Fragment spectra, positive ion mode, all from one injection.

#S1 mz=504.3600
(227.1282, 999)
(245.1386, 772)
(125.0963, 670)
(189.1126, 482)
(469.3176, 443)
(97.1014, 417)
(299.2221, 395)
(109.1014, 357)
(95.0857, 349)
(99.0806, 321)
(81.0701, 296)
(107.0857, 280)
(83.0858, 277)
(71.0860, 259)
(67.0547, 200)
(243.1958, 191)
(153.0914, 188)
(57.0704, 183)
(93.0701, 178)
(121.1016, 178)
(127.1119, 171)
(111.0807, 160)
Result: Small ions: 109.1014 C8H13+, 107.0857 C8H11+, 97.1014 C7H13+, 95.0857 C7H11+, 93.0701 C7H9+, 83.0858 C6H11+, 81.0701 C6H9+, 71.0860 C5H11+, 67.0547 C5H7+, 57.0704 C4H9+. No formula scored well. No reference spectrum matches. Retention time: 4.1 min.

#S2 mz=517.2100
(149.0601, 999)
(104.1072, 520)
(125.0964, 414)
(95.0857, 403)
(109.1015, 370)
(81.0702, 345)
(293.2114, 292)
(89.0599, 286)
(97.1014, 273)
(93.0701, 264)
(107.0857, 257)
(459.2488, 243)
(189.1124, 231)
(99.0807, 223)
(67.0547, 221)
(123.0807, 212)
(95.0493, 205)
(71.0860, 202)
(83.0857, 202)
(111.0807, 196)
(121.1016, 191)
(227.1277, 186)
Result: Best ion formula, uncertain: C27H33O10+. Retention time: 4.0 min.
Assigned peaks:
- m/z 67.0547 C5H7+
- m/z 71.0860 C5H11+
- m/z 81.0702 C6H9+
- m/z 83.0857 C6H11+
- m/z 89.0599 C4H9O2+
- m/z 93.0701 C7H9+
- m/z 95.0493 C6H7O+
- m/z 95.0857 C7H11+
- m/z 97.1014 C7H13+
- m/z 99.0807 C6H11O+
- m/z 107.0857 C8H11+
- m/z 109.1015 C8H13+
- m/z 111.0807 C7H11O+
- m/z 149.0601 C9H9O2+
- m/z 189.1124 C9H17O4+
- m/z 227.1277 C12H19O4+
Structure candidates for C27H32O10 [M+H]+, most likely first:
- O=C(CCCC(=O)OCCOCCOC(=O)c1ccccc1)OCCOCCOC(=O)c1ccccc1 (in silico), p=11%
- not listed, p=89%

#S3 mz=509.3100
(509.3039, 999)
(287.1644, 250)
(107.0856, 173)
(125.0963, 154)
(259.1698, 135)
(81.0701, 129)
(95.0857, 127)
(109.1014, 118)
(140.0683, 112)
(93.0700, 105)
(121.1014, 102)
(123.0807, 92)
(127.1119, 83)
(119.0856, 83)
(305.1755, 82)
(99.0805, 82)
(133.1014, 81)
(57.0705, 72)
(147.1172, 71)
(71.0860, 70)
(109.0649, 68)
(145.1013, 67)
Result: Small ions: 147.1172 C11H15+, 145.1013 C11H13+, 133.1014 C10H13+, 119.0856 C9H11+, 109.1014 C8H13+, 107.0856 C8H11+, 95.0857 C7H11+, 93.0700 C7H9+, 81.0701 C6H9+, 71.0860 C5H11+, 57.0705 C4H9+. Candidate ion formulas, none certain: C28H45O8+ (score 0.48, explains 95%). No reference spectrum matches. Retention time: 4.1 min.

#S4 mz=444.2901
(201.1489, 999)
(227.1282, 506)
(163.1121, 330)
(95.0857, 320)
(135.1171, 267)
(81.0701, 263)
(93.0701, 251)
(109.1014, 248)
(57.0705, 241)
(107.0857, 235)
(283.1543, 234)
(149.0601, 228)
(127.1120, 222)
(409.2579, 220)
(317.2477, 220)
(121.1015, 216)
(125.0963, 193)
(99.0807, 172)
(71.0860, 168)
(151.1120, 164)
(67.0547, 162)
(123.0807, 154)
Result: Small ions: 135.1171 C10H15+, 109.1014 C8H13+, 107.0857 C8H11+, 95.0857 C7H11+, 93.0701 C7H9+, 81.0701 C6H9+, 71.0860 C5H11+, 67.0547 C5H7+, 57.0705 C4H9+. No formula scored well. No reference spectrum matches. Retention time: 4.1 min.

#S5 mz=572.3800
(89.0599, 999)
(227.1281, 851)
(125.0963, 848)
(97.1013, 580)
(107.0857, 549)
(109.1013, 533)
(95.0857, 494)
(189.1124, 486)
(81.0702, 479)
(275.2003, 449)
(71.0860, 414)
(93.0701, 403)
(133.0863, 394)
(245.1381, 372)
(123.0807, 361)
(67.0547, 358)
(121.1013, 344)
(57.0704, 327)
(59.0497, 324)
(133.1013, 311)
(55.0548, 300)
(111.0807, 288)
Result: Small ions: 133.1013 C10H13+, 109.1013 C8H13+, 107.0857 C8H11+, 97.1013 C7H13+, 95.0857 C7H11+, 93.0701 C7H9+, 89.0599 C4H9O2+, 81.0702 C6H9+, 71.0860 C5H11+, 67.0547 C5H7+, 59.0497 C3H7O+, 57.0704 C4H9+, 55.0548 C4H7+. Candidate ion formulas, none certain: C30H54NO9+ (score 0.43, explains 100%). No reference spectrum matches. Retention time: 4.1 min.

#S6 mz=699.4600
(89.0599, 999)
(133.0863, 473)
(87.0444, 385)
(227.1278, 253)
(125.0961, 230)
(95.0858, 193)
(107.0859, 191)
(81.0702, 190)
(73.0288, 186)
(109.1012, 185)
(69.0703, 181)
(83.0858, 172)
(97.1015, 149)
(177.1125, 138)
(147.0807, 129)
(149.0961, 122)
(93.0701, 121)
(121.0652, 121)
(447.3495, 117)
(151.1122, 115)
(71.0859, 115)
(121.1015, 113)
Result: Small ions: 121.0652 C8H9O+, 109.1012 C8H13+, 107.0859 C8H11+, 97.1015 C7H13+, 95.0858 C7H11+, 93.0701 C7H9+, 89.0599 C4H9O2+, 87.0444 C4H7O2+, 83.0858 C6H11+, 81.0702 C6H9+, 73.0288 C3H5O2+, 71.0859 C5H11+, 69.0703 C5H9+. Candidate ion formulas, none certain: C38H68O9P+ (score 0.24, explains 100%). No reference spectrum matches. Retention time: 4.1 min.

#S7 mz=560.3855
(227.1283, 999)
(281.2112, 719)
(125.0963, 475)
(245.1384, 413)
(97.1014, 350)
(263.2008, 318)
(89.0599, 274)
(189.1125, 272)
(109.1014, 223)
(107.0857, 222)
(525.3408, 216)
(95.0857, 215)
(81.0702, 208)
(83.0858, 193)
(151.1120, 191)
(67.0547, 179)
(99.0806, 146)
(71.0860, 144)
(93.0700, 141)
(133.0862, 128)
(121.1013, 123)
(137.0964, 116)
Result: Small ions: 109.1014 C8H13+, 107.0857 C8H11+, 97.1014 C7H13+, 95.0857 C7H11+, 93.0700 C7H9+, 89.0599 C4H9O2+, 83.0858 C6H11+, 81.0702 C6H9+, 71.0860 C5H11+, 67.0547 C5H7+. No formula scored well. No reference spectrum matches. Retention time: 4.0 min.

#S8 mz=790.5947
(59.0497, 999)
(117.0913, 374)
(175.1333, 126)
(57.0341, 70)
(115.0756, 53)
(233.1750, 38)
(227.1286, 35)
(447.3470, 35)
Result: [M+NH4]+ of C39H80O14, probably CC(O)COC(C)COC(C)COC(C)COC(C)COC(C)COC(C)COC(C)COC(C)COC(C)COC(C)COC(C)COC(C)CO. Likely class: Organooxygen compounds. Retention time: 4.1 min.
Assigned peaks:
- m/z 57.0341 C3H5O+
- m/z 59.0497 C3H7O+
- m/z 115.0756 C6H11O2+
- m/z 117.0913 C6H13O2+
- m/z 175.1333 C9H19O3+
Structure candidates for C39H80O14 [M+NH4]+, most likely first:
- CC(O)COC(C)COC(C)COC(C)COC(C)COC(C)COC(C)COC(C)COC(C)COC(C)COC(C)COC(C)COC(C)CO, p=77%
- not listed, p=23%

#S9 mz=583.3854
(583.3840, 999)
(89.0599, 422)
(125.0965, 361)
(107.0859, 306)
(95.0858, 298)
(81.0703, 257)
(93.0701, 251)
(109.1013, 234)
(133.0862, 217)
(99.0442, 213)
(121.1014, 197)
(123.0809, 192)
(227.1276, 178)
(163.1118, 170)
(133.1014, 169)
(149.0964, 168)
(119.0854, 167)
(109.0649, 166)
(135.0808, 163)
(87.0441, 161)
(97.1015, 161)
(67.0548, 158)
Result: Best ion formula, uncertain: C30H56NaO9+. This ion alone may not settle the call. Retention time: 4.1 min.
Assigned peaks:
- m/z 67.0548 C5H7+
- m/z 81.0703 C6H9+
- m/z 87.0441 C4H7O2+
- m/z 89.0599 C4H9O2+
- m/z 93.0701 C7H9+
- m/z 95.0858 C7H11+
- m/z 97.1015 C7H13+
- m/z 99.0442 C5H7O2+
- m/z 107.0859 C8H11+
- m/z 109.0649 C7H9O+
- m/z 109.1013 C8H13+
- m/z 119.0854 C9H11+
- m/z 133.0862 C6H13O3+
- m/z 133.1014 C10H13+
- m/z 135.0808 C9H11O+
- m/z 149.0964 C10H13O+
- m/z 163.1118 C11H15O+
- m/z 227.1276 C12H19O4+
- m/z 583.3840 precursor

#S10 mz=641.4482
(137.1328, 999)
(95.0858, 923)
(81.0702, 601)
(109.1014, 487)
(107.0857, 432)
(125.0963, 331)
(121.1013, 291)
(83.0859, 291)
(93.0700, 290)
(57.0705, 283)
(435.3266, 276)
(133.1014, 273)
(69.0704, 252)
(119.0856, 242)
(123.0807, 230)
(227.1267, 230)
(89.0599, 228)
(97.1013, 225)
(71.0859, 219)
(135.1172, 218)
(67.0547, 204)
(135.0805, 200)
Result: Small ions: 137.1328 C10H17+, 135.1172 C10H15+, 133.1014 C10H13+, 119.0856 C9H11+, 109.1014 C8H13+, 107.0857 C8H11+, 97.1013 C7H13+, 95.0858 C7H11+, 93.0700 C7H9+, 89.0599 C4H9O2+, 83.0859 C6H11+, 81.0702 C6H9+, 71.0859 C5H11+, 69.0704 C5H9+, 67.0547 C5H7+, 57.0705 C4H9+. Candidate ion formulas, none certain: C32H65O12+ (score 0.40, explains 96%). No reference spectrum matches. Retention time: 4.1 min.

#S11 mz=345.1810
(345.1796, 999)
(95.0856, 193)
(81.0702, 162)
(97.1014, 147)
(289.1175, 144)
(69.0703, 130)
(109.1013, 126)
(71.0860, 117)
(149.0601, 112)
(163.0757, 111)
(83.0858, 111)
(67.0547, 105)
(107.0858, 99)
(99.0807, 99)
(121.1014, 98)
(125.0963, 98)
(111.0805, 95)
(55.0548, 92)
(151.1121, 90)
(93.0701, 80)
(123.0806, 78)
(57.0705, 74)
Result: Neutral losses: C4H8 to 289.1175. Candidate ion formulas, none certain: C19H25N2O4+ (score 0.56, explains 100%). Top candidate: [M+H]+ of C19H24N2O4. Assuming C19H25N2O4+: fragments: 289.1175 C15H17N2O4+, 163.0757 C10H11O2+, 151.1121 C10H15O+, 149.0601 C9H9O2+, 111.0805 C7H11O+, 109.1013 C8H13+, 107.0858 C8H11+, 99.0807 C6H11O+, 97.1014 C7H13+, 95.0856 C7H11+, 93.0701 C7H9+, 83.0858 C6H11+, 81.0702 C6H9+, 71.0860 C5H11+, 69.0703 C5H9+, 67.0547 C5H7+, 57.0705 C4H9+, 55.0548 C4H7+. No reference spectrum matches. Retention time: 4.1 min.

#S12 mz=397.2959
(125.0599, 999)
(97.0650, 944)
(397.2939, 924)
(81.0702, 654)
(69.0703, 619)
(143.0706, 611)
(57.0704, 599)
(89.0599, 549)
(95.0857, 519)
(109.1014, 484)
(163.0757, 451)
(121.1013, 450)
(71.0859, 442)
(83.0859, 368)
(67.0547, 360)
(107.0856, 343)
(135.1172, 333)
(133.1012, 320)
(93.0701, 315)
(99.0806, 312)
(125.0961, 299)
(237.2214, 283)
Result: Best ion formula, uncertain: C23H41O5+. Retention time: 4.1 min.
Assigned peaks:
- m/z 57.0704 C4H9+
- m/z 67.0547 C5H7+
- m/z 69.0703 C5H9+
- m/z 71.0859 C5H11+
- m/z 81.0702 C6H9+
- m/z 83.0859 C6H11+
- m/z 93.0701 C7H9+
- m/z 95.0857 C7H11+
- m/z 97.0650 C6H9O+
- m/z 99.0806 C6H11O+
- m/z 107.0856 C8H11+
- m/z 109.1014 C8H13+
- m/z 125.0599 C7H9O2+
- m/z 133.1012 C10H13+
- m/z 135.1172 C10H15+
- m/z 143.0706 C7H11O3+
- m/z 163.0757 C10H11O2+
- m/z 237.2214 C16H29O+
- m/z 397.2939 precursor

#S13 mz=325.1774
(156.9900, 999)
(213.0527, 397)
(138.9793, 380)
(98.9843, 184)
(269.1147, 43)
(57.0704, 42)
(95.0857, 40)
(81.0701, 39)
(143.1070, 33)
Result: C14H30O6P+; most likely C14H29O6P as [M+H]+. No structure assigned. Likely class: Organic phosphonic acids and derivatives. Retention time: 4.1 min.
Assigned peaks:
- m/z 57.0704 C4H9+
- m/z 95.0857 C7H11+
- m/z 98.9843 H4O4P+
- m/z 138.9793 C2H4O5P+
- m/z 156.9900 C2H6O6P+
- m/z 213.0527 C6H14O6P+
- m/z 269.1147 C10H22O6P+ (C4H8 lost)

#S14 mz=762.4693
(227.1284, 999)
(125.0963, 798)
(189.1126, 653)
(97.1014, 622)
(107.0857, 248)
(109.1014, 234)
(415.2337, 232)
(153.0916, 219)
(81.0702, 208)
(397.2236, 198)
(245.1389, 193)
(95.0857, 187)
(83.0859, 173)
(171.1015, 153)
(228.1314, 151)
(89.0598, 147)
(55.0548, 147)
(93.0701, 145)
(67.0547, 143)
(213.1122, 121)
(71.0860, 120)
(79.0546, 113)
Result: Small ions: 109.1014 C8H13+, 107.0857 C8H11+, 97.1014 C7H13+, 95.0857 C7H11+, 93.0701 C7H9+, 89.0598 C4H9O2+, 83.0859 C6H11+, 81.0702 C6H9+, 79.0546 C6H7+, 71.0860 C5H11+, 67.0547 C5H7+, 55.0548 C4H7+. No formula scored well. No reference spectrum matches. Retention time: 4.1 min.

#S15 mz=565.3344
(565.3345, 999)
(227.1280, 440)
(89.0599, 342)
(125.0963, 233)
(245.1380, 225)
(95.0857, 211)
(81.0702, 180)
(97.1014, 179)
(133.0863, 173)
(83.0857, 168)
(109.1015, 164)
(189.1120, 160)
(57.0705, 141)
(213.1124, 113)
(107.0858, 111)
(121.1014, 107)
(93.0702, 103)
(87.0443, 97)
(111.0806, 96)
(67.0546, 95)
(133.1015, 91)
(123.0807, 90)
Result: Best ion formula, uncertain: C29H50NaO9+. This ion alone may not settle the call. Retention time: 4.0 min.
Assigned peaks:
- m/z 57.0705 C4H9+
- m/z 67.0546 C5H7+
- m/z 81.0702 C6H9+
- m/z 83.0857 C6H11+
- m/z 87.0443 C4H7O2+
- m/z 89.0599 C4H9O2+
- m/z 93.0702 C7H9+
- m/z 95.0857 C7H11+
- m/z 97.1014 C7H13+
- m/z 107.0858 C8H11+
- m/z 109.1015 C8H13+
- m/z 111.0806 C7H11O+
- m/z 133.0863 C6H13O3+
- m/z 133.1015 C10H13+
- m/z 189.1120 C9H17O4+
- m/z 213.1124 C11H17O4+
- m/z 227.1280 C12H19O4+
- m/z 245.1380 C12H21O5+
- m/z 565.3345 precursor

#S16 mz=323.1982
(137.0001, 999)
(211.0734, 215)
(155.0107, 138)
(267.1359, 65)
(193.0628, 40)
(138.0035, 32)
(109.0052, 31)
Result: [M+H]+ of C15H31O5P, probably butyl 3-dibutoxyphosphorylpropanoate, CCCCOC(=O)CCP(=O)(OCCCC)OCCCC. Likely class: Organic phosphonic acids and derivatives. Retention time: 4.1 min.
Assigned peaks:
- m/z 137.0001 C3H6O4P+
- m/z 155.0107 C3H8O5P+
- m/z 193.0628 C7H14O4P+
- m/z 211.0734 C7H16O5P+
- m/z 267.1359 C11H24O5P+ (C4H8 lost)
Structure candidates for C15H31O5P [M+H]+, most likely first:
- butyl 3-dibutoxyphosphorylpropanoate, CCCCOC(=O)CCP(=O)(OCCCC)OCCCC, p=73%
- not listed, p=27%

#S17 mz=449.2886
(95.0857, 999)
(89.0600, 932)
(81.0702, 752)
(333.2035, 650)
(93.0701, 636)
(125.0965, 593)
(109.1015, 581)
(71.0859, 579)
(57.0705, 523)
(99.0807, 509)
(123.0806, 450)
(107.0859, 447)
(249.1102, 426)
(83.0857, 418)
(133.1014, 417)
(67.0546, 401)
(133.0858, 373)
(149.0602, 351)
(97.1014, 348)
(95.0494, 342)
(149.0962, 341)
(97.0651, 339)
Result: Small ions: 133.1014 C10H13+, 109.1015 C8H13+, 107.0859 C8H11+, 97.1014 C7H13+, 95.0857 C7H11+, 93.0701 C7H9+, 89.0600 C4H9O2+, 83.0857 C6H11+, 81.0702 C6H9+, 71.0859 C5H11+, 67.0546 C5H7+, 57.0705 C4H9+. Candidate ion formulas, none certain: C24H42NaO6+ (score 0.10, explains 100%). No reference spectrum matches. Retention time: 4.1 min.

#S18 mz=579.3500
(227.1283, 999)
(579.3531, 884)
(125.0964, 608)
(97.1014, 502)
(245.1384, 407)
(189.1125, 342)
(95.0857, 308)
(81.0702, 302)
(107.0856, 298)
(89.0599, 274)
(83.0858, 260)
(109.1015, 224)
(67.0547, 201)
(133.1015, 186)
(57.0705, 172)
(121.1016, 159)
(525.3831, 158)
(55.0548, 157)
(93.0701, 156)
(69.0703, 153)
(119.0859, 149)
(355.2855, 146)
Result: Best ion formula, uncertain: C30H52NaO9+. This ion alone may not settle the call. Retention time: 4.1 min.
Assigned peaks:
- m/z 55.0548 C4H7+
- m/z 57.0705 C4H9+
- m/z 67.0547 C5H7+
- m/z 69.0703 C5H9+
- m/z 81.0702 C6H9+
- m/z 83.0858 C6H11+
- m/z 89.0599 C4H9O2+
- m/z 93.0701 C7H9+
- m/z 95.0857 C7H11+
- m/z 97.1014 C7H13+
- m/z 107.0856 C8H11+
- m/z 109.1015 C8H13+
- m/z 119.0859 C9H11+
- m/z 133.1015 C10H13+
- m/z 189.1125 C9H17O4+
- m/z 227.1283 C12H19O4+
- m/z 245.1384 C12H21O5+
- m/z 355.2855 C21H39O4+
- m/z 579.3531 precursor

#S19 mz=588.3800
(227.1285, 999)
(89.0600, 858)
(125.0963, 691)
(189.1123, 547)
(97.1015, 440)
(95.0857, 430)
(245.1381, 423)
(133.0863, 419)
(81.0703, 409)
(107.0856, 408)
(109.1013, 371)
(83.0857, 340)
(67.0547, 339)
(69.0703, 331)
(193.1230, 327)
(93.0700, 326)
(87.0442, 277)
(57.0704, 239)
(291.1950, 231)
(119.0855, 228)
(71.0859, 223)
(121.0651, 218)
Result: Small ions: 119.0855 C9H11+, 109.1013 C8H13+, 107.0856 C8H11+, 97.1015 C7H13+, 95.0857 C7H11+, 93.0700 C7H9+, 89.0600 C4H9O2+, 87.0442 C4H7O2+, 83.0857 C6H11+, 81.0703 C6H9+, 71.0859 C5H11+, 69.0703 C5H9+, 67.0547 C5H7+, 57.0704 C4H9+. No formula scored well. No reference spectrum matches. Retention time: 4.1 min.

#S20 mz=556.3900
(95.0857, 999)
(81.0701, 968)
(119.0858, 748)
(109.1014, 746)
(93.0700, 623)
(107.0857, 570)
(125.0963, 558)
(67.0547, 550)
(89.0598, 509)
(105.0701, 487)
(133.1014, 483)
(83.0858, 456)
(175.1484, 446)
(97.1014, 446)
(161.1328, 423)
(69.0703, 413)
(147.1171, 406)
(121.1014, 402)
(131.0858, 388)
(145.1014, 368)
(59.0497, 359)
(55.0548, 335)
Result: Small ions: 161.1328 C12H17+, 147.1171 C11H15+, 145.1014 C11H13+, 133.1014 C10H13+, 131.0858 C10H11+, 119.0858 C9H11+, 109.1014 C8H13+, 107.0857 C8H11+, 105.0701 C8H9+, 97.1014 C7H13+, 95.0857 C7H11+, 93.0700 C7H9+, 89.0598 C4H9O2+, 83.0858 C6H11+, 81.0701 C6H9+, 69.0703 C5H9+, 67.0547 C5H7+, 59.0497 C3H7O+, 55.0548 C4H7+. No formula scored well. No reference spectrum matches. Retention time: 4.1 min.

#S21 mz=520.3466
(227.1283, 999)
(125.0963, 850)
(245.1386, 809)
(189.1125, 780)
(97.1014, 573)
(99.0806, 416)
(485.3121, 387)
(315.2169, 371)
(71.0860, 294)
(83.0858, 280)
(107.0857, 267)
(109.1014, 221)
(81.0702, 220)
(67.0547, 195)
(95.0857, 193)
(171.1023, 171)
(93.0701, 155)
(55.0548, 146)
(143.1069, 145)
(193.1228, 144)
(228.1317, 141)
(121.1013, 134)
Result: C26H50NO9+; most likely C26H46O9 as [M+NH4]+. No structure assigned. Retention time: 4.1 min.
Assigned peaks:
- m/z 55.0548 C4H7+
- m/z 67.0547 C5H7+
- m/z 71.0860 C5H11+
- m/z 81.0702 C6H9+
- m/z 83.0858 C6H11+
- m/z 93.0701 C7H9+
- m/z 95.0857 C7H11+
- m/z 97.1014 C7H13+
- m/z 99.0806 C6H11O+
- m/z 107.0857 C8H11+
- m/z 109.1014 C8H13+
- m/z 143.1069 C8H15O2+
- m/z 171.1023 C9H15O3+
- m/z 189.1125 C9H17O4+
- m/z 193.1228 C12H17O2+
- m/z 227.1283 C12H19O4+
- m/z 245.1386 C12H21O5+
- m/z 315.2169 C17H31O5+
- m/z 485.3121 C26H45O8+ (H2O + NH3 lost)

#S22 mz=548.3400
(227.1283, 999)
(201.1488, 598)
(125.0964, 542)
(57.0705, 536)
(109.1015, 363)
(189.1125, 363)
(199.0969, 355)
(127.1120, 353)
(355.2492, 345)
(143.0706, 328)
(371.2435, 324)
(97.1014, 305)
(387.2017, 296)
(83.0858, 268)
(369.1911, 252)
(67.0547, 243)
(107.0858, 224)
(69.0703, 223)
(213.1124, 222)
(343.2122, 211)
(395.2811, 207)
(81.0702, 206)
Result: Best ion formula, uncertain: C27H50NO10+. Retention time: 4.1 min.
Assigned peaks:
- m/z 57.0705 C4H9+
- m/z 67.0547 C5H7+
- m/z 69.0703 C5H9+
- m/z 81.0702 C6H9+
- m/z 83.0858 C6H11+
- m/z 97.1014 C7H13+
- m/z 107.0858 C8H11+
- m/z 109.1015 C8H13+
- m/z 127.1120 C8H15O+
- m/z 143.0706 C7H11O3+
- m/z 189.1125 C9H17O4+
- m/z 199.0969 C10H15O4+
- m/z 201.1488 C11H21O3+
- m/z 213.1124 C11H17O4+
- m/z 227.1283 C12H19O4+
- m/z 343.2122 C18H31O6+
- m/z 355.2492 C20H35O5+
- m/z 371.2435 C20H35O6+
- m/z 387.2017 C19H31O8+
- m/z 395.2811 C23H39O5+

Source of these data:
Organism: Homo sapiens
MS platform: Q Exactive
Time: day 1
Method: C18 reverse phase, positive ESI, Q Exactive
Extract: ethanol-water (9:1)
Material: arm skin swab
